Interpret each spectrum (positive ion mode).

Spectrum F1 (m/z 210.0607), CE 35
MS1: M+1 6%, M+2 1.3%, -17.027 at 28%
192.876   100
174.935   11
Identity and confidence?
Likely inorganic or metal-containing ion. A better scan would help confirm this. Confidence 0.78. Elutes at 536 s.

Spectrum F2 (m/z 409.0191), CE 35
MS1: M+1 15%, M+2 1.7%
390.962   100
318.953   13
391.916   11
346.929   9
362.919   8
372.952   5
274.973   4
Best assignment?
Likely inorganic or metal-containing ion. A better scan would help confirm this. Confidence 0.78. Elutes at 531 s.

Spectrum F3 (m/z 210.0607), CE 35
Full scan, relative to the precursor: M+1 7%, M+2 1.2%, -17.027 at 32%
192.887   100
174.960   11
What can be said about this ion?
Likely inorganic or metal-containing ion. A better scan would help confirm this. Confidence 0.78. Elutes at 532 s.

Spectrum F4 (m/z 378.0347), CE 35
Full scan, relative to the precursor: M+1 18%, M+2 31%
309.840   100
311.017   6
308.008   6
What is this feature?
Likely inorganic or metal-containing ion. A better scan would help confirm this. Confidence 0.78. Elutes at 531 s.

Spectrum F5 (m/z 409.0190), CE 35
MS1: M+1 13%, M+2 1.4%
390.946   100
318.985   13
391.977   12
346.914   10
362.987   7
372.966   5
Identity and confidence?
Likely inorganic or metal-containing ion. A better scan would help confirm this. Confidence 0.78. Elutes at 533 s.

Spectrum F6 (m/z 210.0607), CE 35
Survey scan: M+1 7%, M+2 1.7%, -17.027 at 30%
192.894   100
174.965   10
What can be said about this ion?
Likely inorganic or metal-containing ion. A better scan would help confirm this. Confidence 0.78. Elutes at 531 s.

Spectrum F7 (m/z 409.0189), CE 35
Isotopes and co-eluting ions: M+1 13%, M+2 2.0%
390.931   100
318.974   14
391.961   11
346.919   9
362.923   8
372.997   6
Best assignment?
Likely inorganic or metal-containing ion. Confidence 0.80. Elutes at 534 s.

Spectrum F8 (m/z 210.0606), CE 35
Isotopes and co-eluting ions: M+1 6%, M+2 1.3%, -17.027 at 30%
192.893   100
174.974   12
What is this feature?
Likely inorganic or metal-containing ion. A better scan would help confirm this. Confidence 0.78. Elutes at 534 s.

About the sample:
Listed for the study as a whole: Jatropha curcas, blank sample
Acquired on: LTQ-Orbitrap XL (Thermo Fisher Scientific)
Sample metadata: organism: Jatropha curcas; tissue: fruit; isolate: KDRI2022_SE15_JC0001
Project: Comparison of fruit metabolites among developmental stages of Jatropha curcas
